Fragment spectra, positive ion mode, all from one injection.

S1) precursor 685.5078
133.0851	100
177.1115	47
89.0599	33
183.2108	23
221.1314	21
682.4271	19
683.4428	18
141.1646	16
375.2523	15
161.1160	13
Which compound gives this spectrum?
Ion formula probably C35H73O12+. Eluted at 453 s.
Candidates for C35H72O12 [M+H]+, with the chance of each: CCCCCCCCCCCCCOCCOCCOCCOCCOCCOCCOCCOCCOCCOCCOCCO: 14% | CC(C)CCCCCCCCCCOCCOCCOCCOCCOCCOCCOCCOCCOCCOCCOCCO: 5% | other: 81%
Assigned peaks: 89.0599: C4H9O2+ | 133.0851: C6H13O3+ | 161.1160: C8H17O3+ | 177.1115: C8H17O4+ | 183.2108: C13H27+ | 221.1314: C17H17+ | 375.2523: C23H35O4+

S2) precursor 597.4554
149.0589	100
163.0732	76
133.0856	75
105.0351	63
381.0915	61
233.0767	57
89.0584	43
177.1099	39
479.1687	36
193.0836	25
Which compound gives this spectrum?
Ion formula probably C31H65O10+. This scan alone may not settle the call. Much of the strong signal is not assigned to this ion. Eluted at 457 s.

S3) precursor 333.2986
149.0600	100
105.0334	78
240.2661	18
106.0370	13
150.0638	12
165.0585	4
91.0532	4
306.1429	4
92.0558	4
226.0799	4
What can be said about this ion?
Ion formula probably C19H41O4+. This scan alone may not settle the call. Eluted at 458 s.

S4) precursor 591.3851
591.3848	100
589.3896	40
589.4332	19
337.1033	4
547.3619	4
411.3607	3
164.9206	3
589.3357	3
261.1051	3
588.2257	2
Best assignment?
Ion formula probably C32H56NaO8+. Eluted at 460 s.

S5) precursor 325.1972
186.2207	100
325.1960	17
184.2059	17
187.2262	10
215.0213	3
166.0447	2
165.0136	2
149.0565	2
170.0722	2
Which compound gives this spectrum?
The ion is C16H30NaO5+. Another ion of the same compound would help confirm this. Much of the strong signal is not assigned to this ion. Eluted at 464 s.

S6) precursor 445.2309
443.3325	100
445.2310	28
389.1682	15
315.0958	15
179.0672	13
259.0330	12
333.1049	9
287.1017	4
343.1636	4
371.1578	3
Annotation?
Ion formula probably C20H39NaO7P+. Eluted at 466 s.

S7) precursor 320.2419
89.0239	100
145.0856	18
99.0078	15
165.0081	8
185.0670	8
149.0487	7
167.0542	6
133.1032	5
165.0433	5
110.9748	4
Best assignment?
Reads as magnesium adduct ion (MgC16H32N4O+). Eluted at 466 s.

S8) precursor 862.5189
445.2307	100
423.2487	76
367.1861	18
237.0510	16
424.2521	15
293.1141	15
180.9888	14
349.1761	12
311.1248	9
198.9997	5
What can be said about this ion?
Tentatively dibutyl 2-dibutoxyphosphorylbutanedioate, CCCCOC(=O)CC(C(=O)OCCCC)P(=O)(OCCCC)OCCCC (C20H39O7P, [2M+NH4]+). Another ion of the same compound would help confirm this. Eluted at 466 s.
Assigned peaks: 180.9888: C4H6O6P+ | 198.9997: C4H8O7P+ | 237.0510: C8H14O6P+ | 293.1141: C12H22O6P+ | 311.1248: C12H24O7P+ | 349.1761: C16H30O6P+ | 367.1861: C16H32O7P+ | 423.2487: C20H40O7P+ | 445.2307: C21H35NO9+•

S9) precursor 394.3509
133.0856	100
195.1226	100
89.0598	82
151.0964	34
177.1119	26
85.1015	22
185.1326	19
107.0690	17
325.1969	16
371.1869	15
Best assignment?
Ion formula probably C21H48NO5+. Eluted at 467 s.
Candidates for C21H44O5 [M+NH4]+, with the chance of each: 2-[2-[2-(2-tridecoxyethoxy)ethoxy]ethoxy]ethanol, CCCCCCCCCCCCCOCCOCCOCCOCCO: 38% | other: 62%
Assigned peaks: 85.1015: C6H13+ | 107.0690: C4H11O3+ | 151.0964: C6H15O4+ | 195.1226: C8H19O5+

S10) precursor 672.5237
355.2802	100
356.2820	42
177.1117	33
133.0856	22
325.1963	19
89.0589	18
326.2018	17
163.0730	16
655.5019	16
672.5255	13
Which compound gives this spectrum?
Ion formula probably C34H74NO11+. This scan alone may not settle the call. Eluted at 471 s.

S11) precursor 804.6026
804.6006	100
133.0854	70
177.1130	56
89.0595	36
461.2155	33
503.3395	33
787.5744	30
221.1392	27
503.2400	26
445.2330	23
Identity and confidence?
Precursor loses NH3 to 787.5744. By mass alone: 89.0595 C4H9O2+. Possible markers: 89.0595 (polyethylene glycol unit). Eluted at 472 s.

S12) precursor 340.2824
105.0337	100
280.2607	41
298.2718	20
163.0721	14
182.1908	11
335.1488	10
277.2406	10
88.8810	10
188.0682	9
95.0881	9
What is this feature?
The ion is C20H38NO3+. This scan alone may not settle the call. Eluted at 474 s.
Assigned peaks: 105.0337: C7H5O+ | 298.2718: C18H36NO2+

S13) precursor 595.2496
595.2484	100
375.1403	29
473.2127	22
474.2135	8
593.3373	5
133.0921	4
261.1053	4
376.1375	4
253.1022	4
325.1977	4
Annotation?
Ion formula probably C31H40NaO10+. Eluted at 474 s.
Assigned peaks: 325.1977: C16H30NaO5+ | 375.1403: C18H24NaO7+ | 473.2127: C24H34NaO8+ | 595.2484: C31H40NaO10+ precursor

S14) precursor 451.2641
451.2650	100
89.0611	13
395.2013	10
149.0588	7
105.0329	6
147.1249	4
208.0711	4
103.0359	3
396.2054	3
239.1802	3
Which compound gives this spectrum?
Precursor loses C4H8 to 395.2013. Eluted at 476 s.

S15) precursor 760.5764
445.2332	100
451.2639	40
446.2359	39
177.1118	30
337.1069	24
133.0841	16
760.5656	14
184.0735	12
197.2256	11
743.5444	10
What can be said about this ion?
Ion formula probably C38H82NO13+. This scan alone may not settle the call. Eluted at 476 s.

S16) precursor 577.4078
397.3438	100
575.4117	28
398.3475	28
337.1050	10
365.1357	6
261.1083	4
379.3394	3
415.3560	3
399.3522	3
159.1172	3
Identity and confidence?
Ion formula probably C34H57O7+. This scan alone may not settle the call. Eluted at 478 s.
Candidates for C34H56O7 [M+H]+, with the chance of each: CC(C)C(C)CCC(C)C1CCC2C3CC=C4CC(OC5OC(CO)C(O)C(O)C5O)CCC4(C)C3C(=O)CC12C: 11% | CC1CCC2(CC3CC4C5CCC6CC(OC7OC(CO)C(O)C(O)C7O)CCC6(C)C5CCC4(C)C3C2C)OC1: 7% | other: 82%
Assigned peaks: 397.3438: C28H45O+

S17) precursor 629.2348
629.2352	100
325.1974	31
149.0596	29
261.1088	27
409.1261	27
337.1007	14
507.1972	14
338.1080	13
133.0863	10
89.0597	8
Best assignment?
Ion formula probably C36H37O10+. Another ion of the same compound would help confirm this. Eluted at 479 s.

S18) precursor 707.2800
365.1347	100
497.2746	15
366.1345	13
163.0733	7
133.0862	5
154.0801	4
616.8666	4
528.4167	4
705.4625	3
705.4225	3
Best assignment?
Ion formula probably C40H44NaO10+. Eluted at 479 s.
Assigned peaks: 163.0733: C8H12NaO2+ | 365.1347: C20H22NaO5+

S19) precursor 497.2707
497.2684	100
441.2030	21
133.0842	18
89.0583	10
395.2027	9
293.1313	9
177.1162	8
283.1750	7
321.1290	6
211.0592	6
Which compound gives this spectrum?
The ion is C24H42NaO9+. Another ion of the same compound would help confirm this. Eluted at 481 s.

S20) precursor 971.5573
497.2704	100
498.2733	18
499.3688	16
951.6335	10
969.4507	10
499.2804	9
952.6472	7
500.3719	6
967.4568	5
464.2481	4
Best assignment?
Ion C48H84NaO18+, likely [2M+Na]+ of C24H42O9; structure open. Another ion of the same compound would help confirm this. Eluted at 482 s.
Assigned peaks: 497.2704: C24H42NaO9+

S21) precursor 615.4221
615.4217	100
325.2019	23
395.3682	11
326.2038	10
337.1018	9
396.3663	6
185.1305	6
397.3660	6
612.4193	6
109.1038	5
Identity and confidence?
Ion formula probably C35H60NaO7+. This scan alone may not settle the call. Eluted at 485 s.

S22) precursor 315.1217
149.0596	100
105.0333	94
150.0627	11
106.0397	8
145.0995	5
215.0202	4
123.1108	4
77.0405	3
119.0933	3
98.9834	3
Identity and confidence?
Tentatively Diethylene glycol dibenzoate, O=C(OCCOCCOC(=O)c1ccccc1)c1ccccc1 (C18H18O5, [M+H]+). This scan alone may not settle the call. Eluted at 485 s.
Candidates for C18H18O5 [M+H]+, with the chance of each: Diethylene glycol dibenzoate, O=C(OCCOCCOC(=O)c1ccccc1)c1ccccc1: 68% | other: 32%
Assigned peaks: 105.0333: C7H5O+ | 149.0596: C9H9O2+

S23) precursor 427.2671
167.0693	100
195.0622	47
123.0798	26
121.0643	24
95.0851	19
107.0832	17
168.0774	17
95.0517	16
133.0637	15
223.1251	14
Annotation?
Ion formula probably C23H39O7+. Eluted at 487 s.
Assigned peaks: 95.0851: C7H11+ | 121.0643: C8H9O+ | 123.0798: C8H11O+ | 133.0637: C9H9O+ | 167.0693: C9H11O3+ | 168.0774: C9H12O3+•

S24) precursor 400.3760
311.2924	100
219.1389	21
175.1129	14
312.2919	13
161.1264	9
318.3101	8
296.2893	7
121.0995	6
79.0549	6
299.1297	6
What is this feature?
Ion formula probably C24H50NO3+. This scan alone may not settle the call. Eluted at 487 s.
Assigned peaks: 79.0549: C6H7+ | 311.2924: C20H39O2+

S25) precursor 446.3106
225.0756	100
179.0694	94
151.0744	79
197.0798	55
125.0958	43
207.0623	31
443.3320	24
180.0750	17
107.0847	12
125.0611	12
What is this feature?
Ion C23H44NO7+, likely [M+NH4]+ of C23H40O7; structure open. Eluted at 490 s.
Assigned peaks: 107.0847: C8H11+ | 125.0958: C8H13O+ | 151.0744: C9H11O2+ | 179.0694: C10H11O3+ | 197.0798: C10H13O4+ | 225.0756: C11H13O5+

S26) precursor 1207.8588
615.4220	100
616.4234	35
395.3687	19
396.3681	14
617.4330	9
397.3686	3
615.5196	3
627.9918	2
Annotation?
Ion formula probably C70H120NaO14+. Another ion of the same compound would help confirm this. Much of the strong signal is not assigned to this ion. Eluted at 490 s.

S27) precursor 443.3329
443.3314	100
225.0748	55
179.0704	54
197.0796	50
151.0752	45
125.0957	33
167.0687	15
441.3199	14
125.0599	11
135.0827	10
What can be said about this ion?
By mass alone: 125.0957 C8H13O+, 125.0599 C7H9O2+. Ranked ion formulas (unconfirmed): C23H48NaO6+ 0.09. Eluted at 490 s.

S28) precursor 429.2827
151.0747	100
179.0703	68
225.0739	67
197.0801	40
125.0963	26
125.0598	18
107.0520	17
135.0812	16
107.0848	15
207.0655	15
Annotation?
Ion C23H41O7+, likely [M+H]+ of C23H40O7; structure open. Eluted at 491 s.
Assigned peaks: 107.0848: C8H11+ | 125.0598: C7H9O2+ | 125.0963: C8H13O+ | 151.0747: C9H11O2+ | 179.0703: C10H11O3+ | 197.0801: C10H13O4+ | 207.0655: C11H11O4+ | 225.0739: C11H13O5+

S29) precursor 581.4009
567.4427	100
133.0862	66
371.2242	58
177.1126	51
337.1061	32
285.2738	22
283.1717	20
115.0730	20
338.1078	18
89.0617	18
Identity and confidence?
Ion formula probably C33H57O8+. This scan alone may not settle the call. Much of the strong signal is not assigned to this ion. Eluted at 492 s.

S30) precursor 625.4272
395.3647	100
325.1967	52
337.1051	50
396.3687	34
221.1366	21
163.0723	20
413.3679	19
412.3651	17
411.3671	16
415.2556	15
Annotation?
Ion formula probably C35H61O9+. This scan alone may not settle the call. Eluted at 492 s.

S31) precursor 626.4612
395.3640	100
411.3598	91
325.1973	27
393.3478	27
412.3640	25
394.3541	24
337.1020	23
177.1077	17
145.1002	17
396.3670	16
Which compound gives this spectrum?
Ion formula probably C35H64NO8+. This scan alone may not settle the call. Eluted at 493 s.

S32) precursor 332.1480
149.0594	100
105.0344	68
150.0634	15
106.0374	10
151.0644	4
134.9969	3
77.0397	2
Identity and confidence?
Tentatively Diethylene glycol dibenzoate, O=C(OCCOCCOC(=O)c1ccccc1)c1ccccc1 (C18H18O5, [M+NH4]+). Another ion of the same compound would help confirm this. Eluted at 493 s.
Assigned peaks: 149.0594: C9H9O2+

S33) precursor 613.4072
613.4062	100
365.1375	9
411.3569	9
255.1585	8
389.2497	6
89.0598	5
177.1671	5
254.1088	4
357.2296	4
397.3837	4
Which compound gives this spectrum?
Ion formula probably C35H58NaO7+. This scan alone may not settle the call. Eluted at 498 s.
Assigned peaks: 254.1088: C20H14+• | 255.1585: C14H23O4+ | 389.2497: C18H38NaO7+ | 397.3837: C29H49+ | 411.3569: C27H48NaO+ | 613.4062: C35H58NaO7+ precursor

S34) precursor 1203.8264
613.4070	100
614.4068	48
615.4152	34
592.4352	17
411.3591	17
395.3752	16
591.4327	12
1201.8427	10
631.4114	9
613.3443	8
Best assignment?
Ion formula probably C70H116NaO14+. This scan alone may not settle the call. Much of the strong signal is not assigned to this ion. Eluted at 499 s.

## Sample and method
Species: Homo sapiens
Instrument: maXis
Study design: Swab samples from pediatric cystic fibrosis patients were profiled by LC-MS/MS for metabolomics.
Clinical group: pediatric cystic fibrosis
Method: maXis LC-MS/MS
Dataset: Pediatric CF samples
Keywords: Cystic fibrosis, pediatric
